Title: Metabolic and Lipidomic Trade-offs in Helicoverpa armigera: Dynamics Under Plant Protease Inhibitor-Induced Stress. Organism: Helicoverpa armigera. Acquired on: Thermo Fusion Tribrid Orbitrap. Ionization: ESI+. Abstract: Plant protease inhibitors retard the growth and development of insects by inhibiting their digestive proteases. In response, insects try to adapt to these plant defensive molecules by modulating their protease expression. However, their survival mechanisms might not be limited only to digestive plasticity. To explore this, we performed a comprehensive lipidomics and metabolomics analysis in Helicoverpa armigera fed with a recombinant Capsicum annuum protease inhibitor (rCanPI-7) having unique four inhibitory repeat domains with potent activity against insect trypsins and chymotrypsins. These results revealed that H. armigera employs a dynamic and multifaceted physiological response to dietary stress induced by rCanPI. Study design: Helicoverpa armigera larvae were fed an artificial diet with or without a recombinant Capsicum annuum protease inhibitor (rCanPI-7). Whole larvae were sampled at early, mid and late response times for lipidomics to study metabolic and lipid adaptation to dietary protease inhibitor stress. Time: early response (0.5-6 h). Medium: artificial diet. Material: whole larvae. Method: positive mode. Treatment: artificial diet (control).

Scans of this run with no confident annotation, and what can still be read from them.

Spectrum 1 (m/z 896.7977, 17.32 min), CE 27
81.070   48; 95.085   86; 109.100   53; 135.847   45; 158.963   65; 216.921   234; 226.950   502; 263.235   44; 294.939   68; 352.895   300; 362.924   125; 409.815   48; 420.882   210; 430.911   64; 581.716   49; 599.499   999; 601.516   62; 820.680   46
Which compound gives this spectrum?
Probably not a sample metabolite as such: salt cluster ion, C12H12O24ClNa14+.

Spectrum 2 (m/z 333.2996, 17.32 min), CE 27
75.970   77; 80.947   275; 83.085   98 C6H11+; 85.101   999 C6H13+; 87.923   104; 117.090   198 C6H13O2+; 279.748   82
Annotation?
Ion formula probably C19H41O4+.
Structure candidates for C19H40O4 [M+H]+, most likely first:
- 0.14 1-[1-(1-decoxypropan-2-yloxy)propan-2-yloxy]propan-2-ol, CCCCCCCCCCOCC(C)OCC(C)OCC(C)O
- 0.12 2-[2-(2-tridecoxyethoxy)ethoxy]ethanol, CCCCCCCCCCCCCOCCOCCOCCO
- 0.74 other

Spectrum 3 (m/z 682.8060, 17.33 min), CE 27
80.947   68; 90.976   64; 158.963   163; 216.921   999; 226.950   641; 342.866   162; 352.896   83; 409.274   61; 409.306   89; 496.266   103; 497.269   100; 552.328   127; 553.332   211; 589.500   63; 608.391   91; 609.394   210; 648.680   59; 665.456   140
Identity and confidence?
Probably not a sample metabolite as such: salt cluster ion, C8H8O16Cl2Na11+.

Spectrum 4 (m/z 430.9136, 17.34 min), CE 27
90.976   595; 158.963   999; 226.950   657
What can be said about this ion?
Reads as inorganic or metal-containing ion.

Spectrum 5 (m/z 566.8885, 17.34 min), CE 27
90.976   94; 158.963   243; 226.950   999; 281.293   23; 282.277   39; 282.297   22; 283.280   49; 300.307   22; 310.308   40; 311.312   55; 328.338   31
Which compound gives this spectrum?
Probably not a sample metabolite as such: salt cluster ion, C8O8F12Na5+.

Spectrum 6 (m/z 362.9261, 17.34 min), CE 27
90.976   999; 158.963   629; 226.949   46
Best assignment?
Probably not a sample metabolite as such: salt cluster ion, C5H5O10Na6+.

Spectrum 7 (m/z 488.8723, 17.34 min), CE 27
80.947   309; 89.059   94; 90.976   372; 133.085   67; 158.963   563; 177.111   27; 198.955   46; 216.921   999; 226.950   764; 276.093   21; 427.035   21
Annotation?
Reads as inorganic or metal-containing ion.

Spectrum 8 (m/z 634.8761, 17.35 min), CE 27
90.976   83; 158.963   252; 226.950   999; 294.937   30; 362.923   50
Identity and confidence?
Reads as inorganic or metal-containing ion.

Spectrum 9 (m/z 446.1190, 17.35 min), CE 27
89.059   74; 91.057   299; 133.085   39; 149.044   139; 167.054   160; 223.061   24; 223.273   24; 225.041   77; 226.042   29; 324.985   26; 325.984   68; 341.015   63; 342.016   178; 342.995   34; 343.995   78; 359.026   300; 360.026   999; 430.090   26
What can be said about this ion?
Reads as siloxane background ion. This scan alone may not settle the call.

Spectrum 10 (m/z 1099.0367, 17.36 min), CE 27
81.069   81 C6H9+; 83.085   80 C6H11+; 95.085   134 C7H11+; 97.100   86 C7H13+; 97.988   84; 109.100   143 C8H13+; 179.148   84; 258.899   70; 401.459   87; 471.519   69; 554.247   76; 601.515   999; 765.140   80; 768.502   82; 799.747   661 C53H99O4+; 801.762   964 C53H101O4+
Annotation?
Composition C71H136NO6+; not identified further.

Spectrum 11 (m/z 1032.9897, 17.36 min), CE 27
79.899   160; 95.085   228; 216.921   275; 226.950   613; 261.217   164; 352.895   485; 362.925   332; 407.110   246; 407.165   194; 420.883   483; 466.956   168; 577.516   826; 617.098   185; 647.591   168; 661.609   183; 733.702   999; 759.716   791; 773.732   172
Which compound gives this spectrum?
Ion formula probably C66H130NO6+.

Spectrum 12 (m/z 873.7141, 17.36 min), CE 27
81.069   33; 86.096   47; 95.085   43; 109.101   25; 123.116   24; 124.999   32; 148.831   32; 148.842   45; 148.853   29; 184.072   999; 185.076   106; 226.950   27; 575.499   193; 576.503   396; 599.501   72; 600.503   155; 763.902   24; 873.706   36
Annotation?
[M+H]+ of PC 42:1, C50H98NO8P. The selected precursor is its M+1 isotope peak. The spectrum may be mixed.

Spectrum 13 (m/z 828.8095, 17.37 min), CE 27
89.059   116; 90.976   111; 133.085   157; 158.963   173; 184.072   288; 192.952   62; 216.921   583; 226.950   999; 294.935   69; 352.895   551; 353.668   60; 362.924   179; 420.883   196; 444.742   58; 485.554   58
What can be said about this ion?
Probably not a sample metabolite as such: salt cluster ion, C11H11O22ClNa13+.

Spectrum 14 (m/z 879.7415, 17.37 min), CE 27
183.147   20; 226.950   25; 302.855   22; 415.116   22; 575.499   47; 577.515   79; 578.518   94; 579.526   57 C35H72NaO4+; 580.533   102; 597.482   62; 599.498   92; 601.516   40; 605.545   40; 606.551   73; 623.498   99 C39H68NaO4+; 688.687   24; 693.173   22; 879.735   999 C55H100NaO6+ (precursor)
Identity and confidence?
Composition C55H100NaO6+; not identified further. This scan alone may not settle the call.

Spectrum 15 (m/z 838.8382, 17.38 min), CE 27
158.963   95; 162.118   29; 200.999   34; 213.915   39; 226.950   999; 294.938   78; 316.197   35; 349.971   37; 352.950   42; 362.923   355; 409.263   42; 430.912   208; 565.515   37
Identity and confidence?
Probably not a sample metabolite as such: salt cluster ion, C12H8O20F6Na11+.

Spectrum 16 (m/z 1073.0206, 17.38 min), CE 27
81.069   125 C6H9+; 82.922   81; 85.101   78 C6H13+; 95.085   229 C7H11+; 109.100   75 C8H13+; 233.180   71; 575.499   743; 577.514   83; 603.530   342 C39H71O4+; 662.171   93; 771.722   107 C51H95O4+; 773.733   511 C51H97O4+; 775.749   999 C51H99O4+; 799.750   803 C53H99O4+; 801.758   79 C53H101O4+; 989.428   81
Best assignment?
Ion formula probably C69H134NO6+.

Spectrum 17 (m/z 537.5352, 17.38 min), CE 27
281.293   582 C18H37N2+; 282.277   999 C18H36NO+; 299.303   686 C18H39N2O+; 407.153   21; 537.531   173 C34H69N2O2+ (precursor)
Which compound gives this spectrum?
Likely N-[2-(hexadecanoylamino)ethyl]hexadecanamide, CCCCCCCCCCCCCCCC(=O)NCCNC(=O)CCCCCCCCCCCCCCC or a close isomer (C34H68N2O2, [M+H]+).
Structure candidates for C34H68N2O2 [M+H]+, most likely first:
- 0.72 N-[2-(hexadecanoylamino)ethyl]hexadecanamide, CCCCCCCCCCCCCCCC(=O)NCCNC(=O)CCCCCCCCCCCCCCC
- 0.04 2-hexyl-N-[2-(2-hexyldecanoylamino)ethyl]decanamide, CCCCCCCCC(CCCCCC)C(=O)NCCNC(=O)C(CCCCCC)CCCCCCCC
- 0.24 other

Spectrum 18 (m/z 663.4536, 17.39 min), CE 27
439.200   149 C26H32O4P+; 495.262   999 C30H40O4P+; 551.325   712 C34H48O4P+; 607.387   298 C38H56O4P+ (C4H8 lost); 663.450   29 C42H64O4P+ (precursor)
Identity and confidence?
Likely Tris(2,4-di-tert-butylphenyl)phosphate, CC(C)(C)c1ccc(OP(=O)(Oc2ccc(C(C)(C)C)cc2C(C)(C)C)Oc2ccc(C(C)(C)C)cc2C(C)(C)C)c(C(C)(C)C)c1 or a close isomer (C42H63O4P, [M+H]+). Likely class: Organic phosphoric acids and derivatives.
Structure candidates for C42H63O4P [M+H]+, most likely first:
- 0.40 Tris(2,4-di-tert-butylphenyl)phosphate, CC(C)(C)c1ccc(OP(=O)(Oc2ccc(C(C)(C)C)cc2C(C)(C)C)Oc2ccc(C(C)(C)C)cc2C(C)(C)C)c(C(C)(C)C)c1
- 0.04 tris(3,5-ditert-butylphenyl) phosphate, CC(C)(C)c1cc(OP(=O)(Oc2cc(C(C)(C)C)cc(C(C)(C)C)c2)Oc2cc(C(C)(C)C)cc(C(C)(C)C)c2)cc(C(C)(C)C)c1
- 0.56 other

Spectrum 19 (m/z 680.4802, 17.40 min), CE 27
439.200   65 C26H32O4P+; 495.262   715 C30H40O4P+; 551.325   999 C34H48O4P+; 551.374   20; 607.387   741 C38H56O4P+ (C4H11N lost); 663.449   306 C42H64O4P+ (NH3 lost)
What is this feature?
Likely Tris(2,4-di-tert-butylphenyl)phosphate, CC(C)(C)c1ccc(OP(=O)(Oc2ccc(C(C)(C)C)cc2C(C)(C)C)Oc2ccc(C(C)(C)C)cc2C(C)(C)C)c(C(C)(C)C)c1 or a close isomer (C42H63O4P, [M+NH4]+). Likely class: Organic phosphoric acids and derivatives.
Structure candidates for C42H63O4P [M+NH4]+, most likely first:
- 0.41 Tris(2,4-di-tert-butylphenyl)phosphate, CC(C)(C)c1ccc(OP(=O)(Oc2ccc(C(C)(C)C)cc2C(C)(C)C)Oc2ccc(C(C)(C)C)cc2C(C)(C)C)c(C(C)(C)C)c1
- 0.04 tris(3,5-ditert-butylphenyl) phosphate, CC(C)(C)c1cc(OP(=O)(Oc2cc(C(C)(C)C)cc(C(C)(C)C)c2)Oc2cc(C(C)(C)C)cc(C(C)(C)C)c2)cc(C(C)(C)C)c1
- 0.55 other

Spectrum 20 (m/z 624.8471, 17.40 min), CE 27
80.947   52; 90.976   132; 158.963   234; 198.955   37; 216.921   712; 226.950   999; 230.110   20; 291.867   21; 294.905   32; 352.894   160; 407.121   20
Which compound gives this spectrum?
Reads as inorganic or metal-containing ion.

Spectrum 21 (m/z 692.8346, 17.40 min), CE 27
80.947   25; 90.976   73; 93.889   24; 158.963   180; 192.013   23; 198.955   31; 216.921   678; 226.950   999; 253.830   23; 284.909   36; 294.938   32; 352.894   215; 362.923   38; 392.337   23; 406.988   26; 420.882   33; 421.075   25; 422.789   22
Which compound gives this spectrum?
Reads as inorganic or metal-containing ion.

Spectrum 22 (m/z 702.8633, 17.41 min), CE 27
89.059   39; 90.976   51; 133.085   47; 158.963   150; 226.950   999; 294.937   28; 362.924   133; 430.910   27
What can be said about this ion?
Probably not a sample metabolite as such: salt cluster ion, C7H14O21P2Na9+. This scan alone may not settle the call.

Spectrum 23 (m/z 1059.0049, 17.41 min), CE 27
81.069   124 C6H9+; 95.085   258 C7H11+; 121.854   102; 177.808   110; 186.198   101; 374.678   103; 409.286   137; 409.313   113; 453.505   110; 547.472   171; 575.500   999; 583.633   99; 603.535   181 C39H71O4+; 607.947   126; 611.400   123; 759.720   318 C50H95O4+; 761.732   965 C50H97O4+; 785.734   804 C52H97O4+
Annotation?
Composition C68H132NO6+; not identified further.

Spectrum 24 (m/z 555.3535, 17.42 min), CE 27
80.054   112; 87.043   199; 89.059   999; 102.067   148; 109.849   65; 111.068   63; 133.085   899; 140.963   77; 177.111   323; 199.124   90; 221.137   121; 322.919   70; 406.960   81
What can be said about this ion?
Small ions: 89.059 C4H9O2+, 87.043 C4H7O2+. Often a marker: 89.059 (polyethylene glycol unit); isomers are possible.

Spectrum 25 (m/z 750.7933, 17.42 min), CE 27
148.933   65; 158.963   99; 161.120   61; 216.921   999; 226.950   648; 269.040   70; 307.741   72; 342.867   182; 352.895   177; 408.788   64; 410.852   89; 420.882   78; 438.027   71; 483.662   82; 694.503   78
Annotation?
Probably not a sample metabolite as such: salt cluster ion, C9H9O18Cl2Na12+.
